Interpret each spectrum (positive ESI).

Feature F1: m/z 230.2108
62.060  100 C2H8NO+
100.076  24 C5H10NO+
71.086  18 C5H11+
57.070  15 C4H9+
85.101  13 C6H13+
169.158  5 C11H21O+ loss of C2H7NO
213.185  5 C13H25O2+ loss of NH3
230.211  4 precursor
-> [M+H]+ of C13H27NO2; a weak lead is N-(2-hydroxyethyl)undecanamide, CCCCCCCCCCC(=O)NCCO or something close to it. Class: Organonitrogen compounds. Confidence 0.63. It comes off at 775 s.
Structure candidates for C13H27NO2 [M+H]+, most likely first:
- 63% N-(2-hydroxyethyl)undecanamide, CCCCCCCCCCC(=O)NCCO
- 6% 2-aminoethyl undecanoate, CCCCCCCCCCC(=O)OCCN
- 31% not listed

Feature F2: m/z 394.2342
296.258  100 C18H34NO2+ loss of H3PO4
278.247  38
86.060  32 C4H8NO+
394.234  11 precursor
98.060  8 C5H8NO+
142.026  4 C2H9NO4P+
-> Best ion formula, uncertain: C18H37NO6P+. Confidence 0.69. It comes off at 764 s.

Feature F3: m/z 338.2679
62.060  100 C2H8NO+
320.258  21 C20H34NO2+ loss of H2O
81.070  12 C6H9+
338.268  12 precursor
217.195  11 C16H25+
86.060  10 C4H8NO+
67.055  10 C5H7+
95.085  8 C7H11+
226.208  8
88.039  7 C3H6NO2+
-> A weak lead: NAE 18:3;O, C20H35NO3, [M+H]+. Confidence 0.80. It comes off at 765 s.

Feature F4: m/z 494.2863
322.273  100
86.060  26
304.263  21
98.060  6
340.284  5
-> Formula candidates: C23H45NO8P+, score 0.62. If right, neutral C23H44NO8P, [M+H]+. If C23H45NO8P+: fragments: 340.284 C20H38NO3+, 322.273 C20H36NO2+, 304.263 C20H34NO+, 98.060 C5H8NO+, 86.060 C4H8NO+. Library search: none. It comes off at 790 s.

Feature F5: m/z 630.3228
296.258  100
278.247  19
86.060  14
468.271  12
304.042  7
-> Mass differences fit C6H10O5 to 468.271. Fragments with one fitting formula: 86.060 C4H8NO+. Formula: undetermined. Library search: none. It comes off at 756 s.

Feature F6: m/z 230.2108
62.060  100 C2H8NO+
100.076  28 C5H10NO+
95.085  9 C7H11+
213.184  9 C13H25O2+ loss of NH3
71.086  7 C5H11+
224.068  7
57.070  7 C4H9+
85.101  6 C6H13+
230.211  5 precursor
-> [M+H]+ of C13H27NO2; a weak lead is N-(2-hydroxyethyl)undecanamide, CCCCCCCCCCC(=O)NCCO or something close to it. Confidence 0.63. It comes off at 795 s.
Structure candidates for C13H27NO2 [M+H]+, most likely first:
- 63% N-(2-hydroxyethyl)undecanamide, CCCCCCCCCCC(=O)NCCO
- 6% 2-aminoethyl undecanoate, CCCCCCCCCCC(=O)OCCN
- 31% not listed

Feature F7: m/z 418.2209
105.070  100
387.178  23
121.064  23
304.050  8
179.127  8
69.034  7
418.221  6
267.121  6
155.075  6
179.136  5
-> Fragments with one fitting formula: 121.064 C8H9O+, 105.070 C8H9+. Formula candidates: C23H32NO6+, score 0.18. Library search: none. It comes off at 758 s.

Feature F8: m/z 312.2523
62.060  100 C2H8NO+
294.242  34 C18H32NO2+ loss of H2O
312.252  25 precursor
71.086  13 C5H11+
179.143  8 C12H19O+
81.070  6 C6H9+
99.080  6 C6H11O+
135.116  6 C10H15+
179.134  5
-> A weak lead: NAE 16:2;O, C18H33NO3, [M+H]+. Confidence 0.82. It comes off at 789 s.

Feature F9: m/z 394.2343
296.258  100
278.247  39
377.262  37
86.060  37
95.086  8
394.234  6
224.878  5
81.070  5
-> Mass differences fit H3PO4 to 296.258. Fragments with one fitting formula: 95.086 C7H11+, 86.060 C4H8NO+. Formula: undetermined. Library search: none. It comes off at 770 s.

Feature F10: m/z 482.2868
310.273  100 C19H36NO2+
292.263  24 C19H34NO+
86.060  23 C4H8NO+
98.060  4 C5H8NO+
328.283  4 C19H38NO3+
-> Best ion formula, uncertain: C22H45NO8P+. Class: Glycerophospholipids. Confidence 0.65. It comes off at 793 s.

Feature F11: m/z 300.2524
62.061  100 C2H8NO+
282.242  33 C17H32NO2+ loss of H2O
142.086  15 C7H12NO2+
160.097  13 C7H14NO3+
203.179  11 C15H23+ loss of C2H11NO3
300.253  11 precursor
81.070  11 C6H9+
158.118  9 C8H16NO2+
69.070  8 C5H9+
95.085  7 C7H11+
-> A weak lead: NAE 15:1;O, C17H33NO3, [M+H]+. Confidence 0.70. It comes off at 772 s.

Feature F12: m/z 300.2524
62.060  100 C2H8NO+
300.252  28 precursor
282.243  19 C17H32NO2+ loss of H2O
81.070  9 C6H9+
283.226  7 C17H31O3+ loss of NH3
109.101  6 C8H13+
95.086  6 C7H11+
179.163  6
97.101  6 C7H13+
83.086  5 C6H11+
-> A weak lead: NAE 15:1;O, C17H33NO3, [M+H]+. Confidence 0.71. It comes off at 790 s.

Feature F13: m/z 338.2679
62.060  100 C2H8NO+
320.257  30 C20H34NO2+ loss of H2O
81.070  16 C6H9+
217.194  15 C16H25+
338.267  14 precursor
67.055  11 C5H7+
93.070  11 C7H9+
95.085  10 C7H11+
304.044  10
259.205  8 C18H27O+ loss of C2H9NO2
-> A weak lead: NAE 18:3;O, C20H35NO3, [M+H]+. Confidence 0.81. It comes off at 776 s.

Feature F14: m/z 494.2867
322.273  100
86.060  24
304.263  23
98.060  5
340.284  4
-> Formula candidates: C23H45NO8P+, score 0.70. If right, neutral C23H44NO8P, [M+H]+. If C23H45NO8P+: fragments: 340.284 C20H38NO3+, 322.273 C20H36NO2+, 304.263 C20H34NO+, 98.060 C5H8NO+, 86.060 C4H8NO+. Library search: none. It comes off at 784 s.

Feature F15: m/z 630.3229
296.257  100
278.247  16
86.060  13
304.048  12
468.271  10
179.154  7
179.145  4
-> Mass differences fit C6H10O5 to 468.271. Fragments with one fitting formula: 86.060 C4H8NO+. Formula: undetermined. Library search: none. It comes off at 762 s.

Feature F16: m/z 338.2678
62.060  100 C2H8NO+
320.257  31 C20H34NO2+ loss of H2O
217.194  17 C16H25+
81.070  14 C6H9+
338.268  13 precursor
67.055  11 C5H7+
95.085  10 C7H11+
259.205  9 C18H27O+ loss of C2H9NO2
88.039  7 C3H6NO2+
86.060  7 C4H8NO+
-> A weak lead: NAE 18:3;O, C20H35NO3, [M+H]+. Confidence 0.82. It comes off at 762 s.

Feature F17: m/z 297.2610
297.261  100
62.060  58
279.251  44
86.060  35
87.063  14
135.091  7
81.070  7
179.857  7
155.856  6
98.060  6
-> The ion is C18H34NO2+. What was isolated is the M+1 isotope of that ion. Confidence 0.97. It comes off at 781 s.

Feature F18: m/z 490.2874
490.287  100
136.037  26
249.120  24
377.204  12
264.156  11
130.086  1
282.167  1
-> Formula candidates: C24H41N3NaO6+, score 0.27. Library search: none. It comes off at 764 s.

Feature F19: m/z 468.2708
296.258  100 C18H34NO2+
86.060  22 C4H8NO+
278.247  20 C18H32NO+
227.138  5
314.268  5 C18H36NO3+
-> Best ion formula, uncertain: C26H39NNaO5+. The call may need more than this one scan. Confidence 0.58. It comes off at 760 s.

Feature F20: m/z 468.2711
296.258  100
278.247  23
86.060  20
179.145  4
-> Formula candidates: C21H43NO8P+, score 0.63. If right, neutral C21H42NO8P, [M+H]+. If C21H43NO8P+: peaks explained: 296.258 C18H34NO2+, 278.247 C18H32NO+, 86.060 C4H8NO+. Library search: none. It comes off at 781 s.

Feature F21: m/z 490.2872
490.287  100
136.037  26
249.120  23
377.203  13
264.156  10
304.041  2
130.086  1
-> Formula candidates: C24H41N3NaO6+, score 0.15. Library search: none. It comes off at 759 s.

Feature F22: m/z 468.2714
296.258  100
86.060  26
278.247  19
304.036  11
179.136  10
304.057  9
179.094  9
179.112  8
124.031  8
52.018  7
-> Fragments with one fitting formula: 86.060 C4H8NO+, 52.018 C3H2N+. Formula candidates: C21H43NO8P+, score 0.36. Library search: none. It comes off at 784 s.

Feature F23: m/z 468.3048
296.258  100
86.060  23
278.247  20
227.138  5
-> Fragments with one fitting formula: 86.060 C4H8NO+. Formula candidates: C24H42N3O6+, score 0.10. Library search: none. It comes off at 761 s.

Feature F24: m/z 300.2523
62.060  100 C2H8NO+
282.242  22 C17H32NO2+ loss of H2O
300.252  17 precursor
67.055  7 C5H7+
179.146  6
169.220  5
179.154  4
-> A weak lead: NAE 15:1;O, C17H33NO3, [M+H]+. Confidence 0.71. It comes off at 787 s.

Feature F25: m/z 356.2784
62.060  100 C2H8NO+
338.268  51 C20H36NO3+ loss of H2O
320.257  41 C20H34NO2+ loss of 2 H2O
356.278  41 precursor
71.086  14 C5H11+
99.080  10 C6H11O+
240.195  8 C14H26NO2+
95.085  8 C7H11+
217.194  7
81.070  7 C6H9+
-> A weak lead: NAE 18:2;O2, C20H37NO4, [M+H]+. Confidence 0.75. It comes off at 788 s.

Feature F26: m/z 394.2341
296.258  100 C18H34NO2+ loss of H3PO4
278.247  40
86.060  30 C4H8NO+
98.060  7 C5H8NO+
394.234  7 precursor
-> Best ion formula, uncertain: C18H37NO6P+. Confidence 0.69. It comes off at 760 s.

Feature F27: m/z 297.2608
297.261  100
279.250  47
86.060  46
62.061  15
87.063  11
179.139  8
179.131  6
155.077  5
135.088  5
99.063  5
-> The ion is C18H34NO2+. What was isolated is the M+1 isotope of that ion. It comes off at 766 s.

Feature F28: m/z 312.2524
62.060  100 C2H8NO+
312.253  21 precursor
294.242  14 C18H32NO2+ loss of H2O
251.199  6
135.082  5
94.045  5
123.986  4
94.049  4
-> A weak lead: NAE 16:2;O, C18H33NO3, [M+H]+. Confidence 0.84. It comes off at 785 s.

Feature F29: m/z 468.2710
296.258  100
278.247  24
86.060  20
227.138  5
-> Formula candidates: C21H43NO8P+, score 0.67. If right, neutral C21H42NO8P, [M+H]+. If C21H43NO8P+: fragments: 296.258 C18H34NO2+, 278.247 C18H32NO+, 86.060 C4H8NO+. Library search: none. It comes off at 766 s.

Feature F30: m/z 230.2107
62.060  100 C2H8NO+
100.076  21 C5H10NO+
95.085  10 C7H11+
213.184  8 C13H25O2+ loss of NH3
57.070  6 C4H9+
230.210  5 precursor
85.101  4 C6H13+
-> [M+H]+ of C13H27NO2; a weak lead is N-(2-hydroxyethyl)undecanamide, CCCCCCCCCCC(=O)NCCO or something close to it. Class: Organonitrogen compounds. Confidence 0.64. It comes off at 788 s.
Structure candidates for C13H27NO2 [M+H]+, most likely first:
- 64% N-(2-hydroxyethyl)undecanamide, CCCCCCCCCCC(=O)NCCO
- 6% 2-aminoethyl undecanoate, CCCCCCCCCCC(=O)OCCN
- 30% not listed

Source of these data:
Run type: pooled QC
Method: positive ionization, MS/MS, C18 HPLC-HRMS
Dataset: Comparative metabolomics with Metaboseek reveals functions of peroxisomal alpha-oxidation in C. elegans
Tags: metabolomics, C. elegans, alpha-oxidation, beta-oxidation, peroxisome, comparative
